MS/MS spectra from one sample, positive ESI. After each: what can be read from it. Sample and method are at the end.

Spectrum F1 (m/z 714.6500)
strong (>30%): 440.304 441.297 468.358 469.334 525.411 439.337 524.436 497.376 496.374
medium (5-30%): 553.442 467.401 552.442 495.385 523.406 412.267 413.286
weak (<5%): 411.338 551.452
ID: Ion formula probably C43H86NO6+. What was isolated is the M+2 isotope of that ion. It comes off at 25.9 min.

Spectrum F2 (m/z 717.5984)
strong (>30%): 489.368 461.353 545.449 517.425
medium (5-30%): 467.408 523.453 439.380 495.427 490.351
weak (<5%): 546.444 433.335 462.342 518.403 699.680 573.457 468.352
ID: The ion is C43H82NaO6+. This scan alone may not settle the call. It comes off at 25.9 min.

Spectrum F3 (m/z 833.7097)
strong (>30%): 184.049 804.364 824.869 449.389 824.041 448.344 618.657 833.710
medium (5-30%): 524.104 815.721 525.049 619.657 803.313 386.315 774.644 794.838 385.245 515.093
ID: Ion formula probably C47H98N2O7P+. This scan alone may not settle the call. It comes off at 23.7 min.

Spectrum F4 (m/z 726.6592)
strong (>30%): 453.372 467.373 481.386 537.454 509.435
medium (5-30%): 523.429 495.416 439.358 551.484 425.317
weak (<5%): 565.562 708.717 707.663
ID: The ion is C44H88NO6+. This scan alone may not settle the call. Much of the strong signal is not assigned to this ion. It comes off at 26.2 min.

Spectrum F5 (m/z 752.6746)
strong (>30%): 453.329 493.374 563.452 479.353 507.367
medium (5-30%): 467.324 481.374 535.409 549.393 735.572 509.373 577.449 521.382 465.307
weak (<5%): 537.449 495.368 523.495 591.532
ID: The ion is C46H90NO6+. This scan alone may not settle the call. Much of the strong signal is not assigned to this ion. It comes off at 26.2 min.

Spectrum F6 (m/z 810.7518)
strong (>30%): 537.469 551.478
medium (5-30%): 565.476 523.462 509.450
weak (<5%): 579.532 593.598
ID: The ion is C50H100NO6+. Much of the strong signal is not assigned to this ion. It comes off at 27.8 min.

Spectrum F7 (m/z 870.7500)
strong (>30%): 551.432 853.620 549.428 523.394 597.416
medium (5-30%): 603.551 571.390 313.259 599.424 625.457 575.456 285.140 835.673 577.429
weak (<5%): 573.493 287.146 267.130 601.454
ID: The ion is C55H100NO6+. This scan alone may not settle the call. Much of the strong signal is not assigned to this ion. It comes off at 27.1 min.

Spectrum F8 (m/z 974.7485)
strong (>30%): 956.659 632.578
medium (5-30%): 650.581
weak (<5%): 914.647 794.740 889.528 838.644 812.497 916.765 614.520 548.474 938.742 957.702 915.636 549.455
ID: Ion formula probably C54H104NO13+. This scan alone may not settle the call. Much of the strong signal is not assigned to this ion. It comes off at 24.0 min.

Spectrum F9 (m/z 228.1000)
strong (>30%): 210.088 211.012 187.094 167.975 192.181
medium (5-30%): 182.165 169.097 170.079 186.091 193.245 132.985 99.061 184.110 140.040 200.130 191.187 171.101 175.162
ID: Small ions: 171.101 C9H15O3+. Formula: undetermined. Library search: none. It comes off at 31.2 min.

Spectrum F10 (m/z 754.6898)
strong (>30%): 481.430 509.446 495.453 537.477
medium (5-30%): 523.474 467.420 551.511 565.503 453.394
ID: The ion is C46H92NO6+. It comes off at 26.8 min.

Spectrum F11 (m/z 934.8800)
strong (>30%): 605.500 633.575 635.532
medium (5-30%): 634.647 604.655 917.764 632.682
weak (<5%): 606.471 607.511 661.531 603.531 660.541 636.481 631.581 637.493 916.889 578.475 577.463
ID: The ion is C59H116NO6+. This scan alone may not settle the call. Much of the strong signal is not assigned to this ion. It comes off at 29.2 min.

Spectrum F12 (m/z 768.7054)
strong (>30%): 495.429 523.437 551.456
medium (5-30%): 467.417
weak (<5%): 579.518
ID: The ion is C47H94NO6+. Much of the strong signal is not assigned to this ion. It comes off at 27.0 min.

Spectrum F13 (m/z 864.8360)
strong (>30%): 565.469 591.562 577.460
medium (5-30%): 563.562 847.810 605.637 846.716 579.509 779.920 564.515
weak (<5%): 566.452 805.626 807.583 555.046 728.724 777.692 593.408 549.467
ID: Ion formula probably C55H110NO5+. It comes off at 29.6 min.

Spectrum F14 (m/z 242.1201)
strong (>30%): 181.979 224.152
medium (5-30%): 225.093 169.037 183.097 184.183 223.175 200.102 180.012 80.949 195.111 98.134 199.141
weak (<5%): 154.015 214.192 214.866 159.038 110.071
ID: Ion formula probably C12H20NO2S+. This scan alone may not settle the call. Much of the strong signal is not assigned to this ion. It comes off at 33.3 min.

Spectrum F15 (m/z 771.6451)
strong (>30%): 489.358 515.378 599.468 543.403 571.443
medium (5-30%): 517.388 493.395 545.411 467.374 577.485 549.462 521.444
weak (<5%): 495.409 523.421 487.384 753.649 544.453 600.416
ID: The ion is C47H88NaO6+. This scan alone may not settle the call. It comes off at 26.5 min.

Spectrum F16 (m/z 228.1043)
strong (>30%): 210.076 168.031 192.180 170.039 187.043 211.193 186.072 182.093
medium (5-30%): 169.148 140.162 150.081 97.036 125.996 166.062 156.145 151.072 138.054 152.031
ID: Small ions: 138.054 C7H8NO2+. Formula: undetermined. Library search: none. It comes off at 30.1 min.

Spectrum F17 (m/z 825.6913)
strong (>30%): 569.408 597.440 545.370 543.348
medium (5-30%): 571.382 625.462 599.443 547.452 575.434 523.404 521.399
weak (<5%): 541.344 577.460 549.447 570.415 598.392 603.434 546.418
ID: The ion is C51H94NaO6+. This scan alone may not settle the call. Much of the strong signal is not assigned to this ion. It comes off at 27.2 min.

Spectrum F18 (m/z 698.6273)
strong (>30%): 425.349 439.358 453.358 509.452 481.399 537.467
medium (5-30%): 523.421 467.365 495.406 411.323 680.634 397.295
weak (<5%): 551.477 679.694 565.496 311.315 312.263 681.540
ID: The ion is C42H84NO6+. Much of the strong signal is not assigned to this ion. It comes off at 25.6 min.

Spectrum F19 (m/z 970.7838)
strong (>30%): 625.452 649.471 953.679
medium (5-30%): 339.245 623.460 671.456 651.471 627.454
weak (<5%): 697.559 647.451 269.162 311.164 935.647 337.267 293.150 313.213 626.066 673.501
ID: The ion is C63H104NO6+. It comes off at 26.7 min.

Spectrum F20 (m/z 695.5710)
strong (>30%): 327.229 [C20H32NaO2+] 695.573 [precursor]
medium (5-30%): 369.352 [C27H45+]
weak (<5%): 161.132 [C12H17+] 147.117 149.132 109.101 135.116 95.085 121.101 175.148 123.117 243.211
ID: Likely the lipid CE 20:4 (C47H76O2, [M+Na]+). Confidence 0.80. It comes off at 28.0 min.

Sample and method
Species: Homo sapiens
Instrument: LTQ Velos ETD
Clinical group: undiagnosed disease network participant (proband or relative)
Material: blood plasma
Method: LC-MS/MS lipidomics positive mode
Project: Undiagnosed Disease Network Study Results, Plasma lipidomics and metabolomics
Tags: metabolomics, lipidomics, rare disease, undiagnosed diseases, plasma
